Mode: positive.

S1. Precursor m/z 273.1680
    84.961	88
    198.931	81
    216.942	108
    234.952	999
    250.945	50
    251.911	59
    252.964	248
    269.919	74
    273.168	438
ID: Likely inorganic or metal-containing ion. Confidence 0.80. RT 3.3 min.

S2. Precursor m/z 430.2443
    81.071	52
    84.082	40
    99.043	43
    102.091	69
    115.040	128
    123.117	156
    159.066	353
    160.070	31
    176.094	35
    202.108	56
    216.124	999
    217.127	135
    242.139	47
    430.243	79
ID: [M+H]+ of C21H35NO8, probably COC(=O)CCC(=O)OCCN1C(C)(C)CC(OC(=O)CCC(=O)OC)CC1(C)C. Likely class: Carboxylic acids and derivatives. Confidence 0.78. RT 3.4 min.
Annotated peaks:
- m/z 430.243 C21H36NO8+ precursor
- m/z 242.139 C12H20NO4+
- m/z 216.124 C10H18NO4+
- m/z 202.108 C9H16NO4+
- m/z 159.066 C7H11O4+ from *CCOC(=O)CCC(=O)OC
- m/z 123.117 C9H15+
- m/z 115.040 C5H7O3+ from *C(=O)CCC(=O)OC
- m/z 102.091 C5H12NO+
- m/z 99.043 C5H7O2+
- m/z 81.071 C6H9+
Chance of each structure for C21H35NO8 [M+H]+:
- COC(=O)CCC(=O)OCCN1C(C)(C)CC(OC(=O)CCC(=O)OC)CC1(C)C: 0.78
- other: 0.22

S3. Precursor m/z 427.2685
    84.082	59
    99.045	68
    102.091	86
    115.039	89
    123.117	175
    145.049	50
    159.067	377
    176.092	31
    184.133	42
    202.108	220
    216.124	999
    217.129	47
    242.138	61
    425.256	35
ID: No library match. No formula scored well. Low-mass fragments fit 123.117 C9H15+, 115.039 C5H7O3+, 99.045 C5H7O2+, 84.082 C5H10N+. RT 3.4 min.

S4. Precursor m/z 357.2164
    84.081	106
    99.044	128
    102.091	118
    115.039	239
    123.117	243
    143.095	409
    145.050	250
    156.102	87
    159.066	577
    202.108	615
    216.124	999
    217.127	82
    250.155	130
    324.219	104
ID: Probably not a sample metabolite as such: magnesium adduct ion, MgC17H34N2O2Cl+. Confidence 0.51. RT 3.4 min.

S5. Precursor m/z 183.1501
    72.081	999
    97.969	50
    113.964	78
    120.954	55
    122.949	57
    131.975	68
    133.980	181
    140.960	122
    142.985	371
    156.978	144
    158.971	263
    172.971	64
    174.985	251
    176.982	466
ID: Tentative composition C10H19N2O+. Some main peaks are unassigned, so the spectrum may be mixed. RT 3.6 min.

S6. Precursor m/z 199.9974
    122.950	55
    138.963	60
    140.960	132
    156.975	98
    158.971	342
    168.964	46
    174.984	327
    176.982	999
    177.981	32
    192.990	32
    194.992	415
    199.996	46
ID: Likely inorganic or metal-containing ion. Confidence 0.80. RT 3.8 min.

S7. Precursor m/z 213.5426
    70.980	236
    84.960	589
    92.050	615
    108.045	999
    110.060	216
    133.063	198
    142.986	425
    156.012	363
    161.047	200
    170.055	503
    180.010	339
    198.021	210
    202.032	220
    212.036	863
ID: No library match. No formula scored well. RT 3.8 min.

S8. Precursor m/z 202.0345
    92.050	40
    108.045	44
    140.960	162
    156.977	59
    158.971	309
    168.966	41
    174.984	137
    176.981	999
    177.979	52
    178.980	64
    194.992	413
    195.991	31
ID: Likely inorganic or metal-containing ion. Confidence 0.80. RT 3.8 min.

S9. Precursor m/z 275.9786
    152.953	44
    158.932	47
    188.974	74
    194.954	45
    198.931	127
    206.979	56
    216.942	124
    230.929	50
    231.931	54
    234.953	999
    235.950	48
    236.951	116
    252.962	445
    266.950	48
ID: Likely inorganic or metal-containing ion. Confidence 0.80. RT 4.3 min.

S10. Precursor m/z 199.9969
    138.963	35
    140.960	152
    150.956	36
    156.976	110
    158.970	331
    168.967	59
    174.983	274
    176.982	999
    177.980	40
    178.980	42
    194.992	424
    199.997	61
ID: Likely inorganic or metal-containing ion. Confidence 0.80. RT 4.3 min.

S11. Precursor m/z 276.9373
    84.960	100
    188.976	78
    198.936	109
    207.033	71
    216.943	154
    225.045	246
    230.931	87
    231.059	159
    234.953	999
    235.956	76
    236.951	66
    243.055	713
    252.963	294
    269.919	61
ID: Likely inorganic or metal-containing ion. Confidence 0.80. RT 4.4 min.

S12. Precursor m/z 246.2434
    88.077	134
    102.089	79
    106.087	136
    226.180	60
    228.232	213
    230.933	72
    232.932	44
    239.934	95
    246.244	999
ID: Ion formula C14H32NO2+; adduct and structure open. This scan alone may not settle the call. Confidence 0.98. RT 4.5 min.
Annotated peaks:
- m/z 246.244 C14H32NO2+ precursor
- m/z 228.232 C14H30NO+ (H2O lost)
- m/z 106.087 C4H12NO2+
- m/z 88.077 C4H10NO+
Chance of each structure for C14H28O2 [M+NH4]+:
- Myristic acid, CCCCCCCCCCCCCC(=O)O: 0.30
- Methyl tridecanoate, CCCCCCCCCCCCC(=O)OC: 0.04
- other: 0.66

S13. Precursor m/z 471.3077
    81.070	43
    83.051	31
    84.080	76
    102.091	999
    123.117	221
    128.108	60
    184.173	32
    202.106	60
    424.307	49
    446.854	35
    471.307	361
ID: C24H43N2O7+; most likely C24H42N2O7 as [M+H]+. No structure assigned. Confidence 0.79. RT 4.6 min.
Annotated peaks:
- m/z 471.307 C24H43N2O7+ precursor
- m/z 128.108 C7H14NO+
- m/z 123.117 C9H15+
- m/z 102.091 C5H12NO+
- m/z 84.080 C5H10N+
- m/z 81.070 C6H9+

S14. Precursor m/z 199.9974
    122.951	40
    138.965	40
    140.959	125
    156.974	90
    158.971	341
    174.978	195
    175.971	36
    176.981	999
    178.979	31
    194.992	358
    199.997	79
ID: Likely inorganic or metal-containing ion. Confidence 0.80. RT 4.8 min.

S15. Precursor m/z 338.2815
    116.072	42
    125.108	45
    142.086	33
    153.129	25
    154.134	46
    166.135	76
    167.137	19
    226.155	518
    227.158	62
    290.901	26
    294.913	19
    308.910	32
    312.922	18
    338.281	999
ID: Tentative composition C19H36N3O2+. Confidence 0.58. RT 4.9 min.
Annotated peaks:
- m/z 338.281 C19H36N3O2+ precursor
- m/z 226.155 C11H20N3O2+
- m/z 166.135 C9H16N3+
- m/z 154.134 C8H16N3+
- m/z 153.129 C10H17O+
- m/z 142.086 C7H12NO2+
- m/z 125.108 C7H13N2+
- m/z 116.072 C5H10NO2+

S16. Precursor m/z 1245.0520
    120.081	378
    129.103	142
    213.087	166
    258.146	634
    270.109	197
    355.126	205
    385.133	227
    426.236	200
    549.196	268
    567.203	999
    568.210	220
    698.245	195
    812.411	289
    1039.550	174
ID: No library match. No formula scored well. Low-mass fragments fit 129.103 C6H13N2O+, 120.081 C8H10N+. Often a marker: 120.081 (phenylalanine immonium); isomers are possible. RT 5.0 min.

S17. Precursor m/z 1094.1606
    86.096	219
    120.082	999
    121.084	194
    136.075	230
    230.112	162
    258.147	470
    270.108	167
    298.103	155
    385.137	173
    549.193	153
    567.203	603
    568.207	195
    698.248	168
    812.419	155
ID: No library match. No formula scored well. Low-mass fragments fit 120.082 C8H10N+, 86.096 C5H12N+. Often a marker: 120.082 (phenylalanine immonium), 86.096 (leucine or isoleucine immonium); isomers are possible. RT 5.0 min.

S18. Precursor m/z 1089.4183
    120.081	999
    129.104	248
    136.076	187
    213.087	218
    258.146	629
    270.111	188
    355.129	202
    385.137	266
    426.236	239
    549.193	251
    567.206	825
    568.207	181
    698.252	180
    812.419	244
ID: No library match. No formula scored well. Low-mass fragments fit 129.104 C6H13N2O+, 120.081 C8H10N+. Often a marker: 120.081 (phenylalanine immonium); isomers are possible. RT 5.0 min.

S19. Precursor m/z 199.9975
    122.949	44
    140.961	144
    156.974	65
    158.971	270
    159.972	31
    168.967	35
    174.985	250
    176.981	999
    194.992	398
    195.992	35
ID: Likely inorganic or metal-containing ion. Confidence 0.80. RT 5.3 min.

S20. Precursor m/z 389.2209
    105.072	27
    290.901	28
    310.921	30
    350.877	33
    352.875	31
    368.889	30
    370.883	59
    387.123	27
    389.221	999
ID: Tentative composition C21H25N8+. This scan alone may not settle the call. RT 5.4 min.

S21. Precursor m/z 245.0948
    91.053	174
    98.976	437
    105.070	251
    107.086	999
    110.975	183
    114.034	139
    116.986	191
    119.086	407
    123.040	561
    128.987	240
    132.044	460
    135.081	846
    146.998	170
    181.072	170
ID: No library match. No formula scored well. Low-mass fragments fit 119.086 C9H11+, 107.086 C8H11+, 105.070 C8H9+. RT 5.7 min.

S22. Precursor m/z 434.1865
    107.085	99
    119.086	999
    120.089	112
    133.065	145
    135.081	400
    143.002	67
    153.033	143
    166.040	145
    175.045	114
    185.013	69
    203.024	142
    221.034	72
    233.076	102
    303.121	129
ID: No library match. No formula scored well. Low-mass fragments fit 135.081 C9H11O+, 119.086 C9H11+, 107.085 C8H11+. RT 5.7 min.

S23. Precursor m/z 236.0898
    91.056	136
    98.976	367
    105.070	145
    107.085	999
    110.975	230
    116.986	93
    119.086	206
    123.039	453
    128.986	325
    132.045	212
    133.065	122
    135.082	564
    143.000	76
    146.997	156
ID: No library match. No formula scored well. Low-mass fragments fit 135.082 C9H11O+, 107.085 C8H11+, 105.070 C8H9+. RT 5.7 min.

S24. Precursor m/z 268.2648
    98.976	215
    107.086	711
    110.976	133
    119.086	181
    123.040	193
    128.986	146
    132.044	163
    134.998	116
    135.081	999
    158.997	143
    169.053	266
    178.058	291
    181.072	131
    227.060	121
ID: Tentative composition C17H34NO+. This scan alone may not settle the call. RT 5.8 min.

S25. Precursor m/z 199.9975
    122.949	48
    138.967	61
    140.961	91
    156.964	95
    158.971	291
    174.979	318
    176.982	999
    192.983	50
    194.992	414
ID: Likely inorganic or metal-containing ion. Confidence 0.80. RT 5.9 min.

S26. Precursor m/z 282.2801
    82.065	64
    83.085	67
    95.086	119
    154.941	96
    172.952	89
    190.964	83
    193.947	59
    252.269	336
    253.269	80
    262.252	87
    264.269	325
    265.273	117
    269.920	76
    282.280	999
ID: Ion formula C18H36NO+; adduct and structure open. Confidence 0.99. RT 6.1 min.
Annotated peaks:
- m/z 282.280 C18H36NO+ precursor
- m/z 264.269 C18H34N+ (H2O lost)
- m/z 252.269 C17H34N+ (CH2O lost)
- m/z 95.086 C7H11+
- m/z 82.065 C5H8N+

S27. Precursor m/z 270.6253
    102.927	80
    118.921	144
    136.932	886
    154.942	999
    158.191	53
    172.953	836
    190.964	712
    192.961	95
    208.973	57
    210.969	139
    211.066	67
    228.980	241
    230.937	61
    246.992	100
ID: Likely inorganic or metal-containing ion. Confidence 0.80. RT 6.1 min.

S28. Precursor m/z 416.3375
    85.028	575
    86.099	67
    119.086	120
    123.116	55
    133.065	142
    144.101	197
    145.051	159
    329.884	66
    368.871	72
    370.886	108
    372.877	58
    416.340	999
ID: Ion formula C23H46NO5+; adduct and structure open. This scan alone may not settle the call. Confidence 0.96. RT 6.1 min.
Annotated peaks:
- m/z 416.340 C23H46NO5+ precursor
- m/z 133.065 C9H9O+
- m/z 123.116 C9H15+
- m/z 119.086 C9H11+
- m/z 85.028 C4H5O2+

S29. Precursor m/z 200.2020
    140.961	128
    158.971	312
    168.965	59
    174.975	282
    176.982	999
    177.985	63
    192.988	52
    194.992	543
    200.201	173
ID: Tentative composition C12H26NO+. This scan alone may not settle the call. Some main peaks are unassigned, so the spectrum may be mixed. RT 6.1 min.

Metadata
Organism or sample type: Mus musculus
Instrument: impact
Preparation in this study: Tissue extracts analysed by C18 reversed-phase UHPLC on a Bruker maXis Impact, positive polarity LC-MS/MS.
Method: C18 RP-UHPLC positive maXis Impact
Material: vagina
